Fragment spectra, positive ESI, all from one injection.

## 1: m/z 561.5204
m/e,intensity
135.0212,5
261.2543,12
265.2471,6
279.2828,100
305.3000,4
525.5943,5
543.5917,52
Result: Best ion formula, uncertain: C37H69O3+. A better scan would help confirm this. Much of the strong signal is not assigned to this ion. tR 57.6 min.

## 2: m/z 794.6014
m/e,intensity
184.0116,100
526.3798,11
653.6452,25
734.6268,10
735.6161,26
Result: Best ion formula, uncertain: C46H85NO7P+. A better scan would help confirm this. tR 57.6 min.

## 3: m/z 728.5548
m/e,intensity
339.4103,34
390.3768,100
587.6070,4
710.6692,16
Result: The ion is C41H79NO7P+. A better scan would help confirm this. tR 57.8 min.

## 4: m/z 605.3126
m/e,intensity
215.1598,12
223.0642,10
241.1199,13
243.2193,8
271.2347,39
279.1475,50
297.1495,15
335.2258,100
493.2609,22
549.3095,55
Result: The ion is C33H51O6P2+. A better scan would help confirm this. tR 57.9 min.

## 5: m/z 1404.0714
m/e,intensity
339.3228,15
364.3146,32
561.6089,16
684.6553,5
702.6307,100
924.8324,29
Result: The ion is C78H153N2O14P2+. Another ion of the same compound would help confirm this. Much of the strong signal is not assigned to this ion. tR 57.6 min.

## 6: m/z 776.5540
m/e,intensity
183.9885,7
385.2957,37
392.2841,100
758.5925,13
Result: Best ion formula, uncertain: C45H79NO7P+. A better scan would help confirm this. (p = 0.68). tR 57.9 min.

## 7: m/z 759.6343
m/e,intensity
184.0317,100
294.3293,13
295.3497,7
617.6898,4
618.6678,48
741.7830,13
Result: A weak lead: SM 38:1;O2, C43H87N2O6P, [M+H]+. A better scan would help confirm this. (p = 0.67). tR 57.8 min.

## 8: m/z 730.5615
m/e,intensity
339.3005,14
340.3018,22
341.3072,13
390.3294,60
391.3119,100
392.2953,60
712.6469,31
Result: A weak lead: PE O-36:3, C41H78NO7P, [M+H]+. What was isolated is the M+2 isotope of that ion. (p = 0.60). tR 57.9 min.

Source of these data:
Sample origin: Homo sapiens
Mass spectrometer: LTQ Orbitrap Velos
Sample: method: lipidomics, positive mode; material: Calu-3 2B4 cells; time: 12 hours; treatment: MERS-CoV delta16 mutant infection
Project: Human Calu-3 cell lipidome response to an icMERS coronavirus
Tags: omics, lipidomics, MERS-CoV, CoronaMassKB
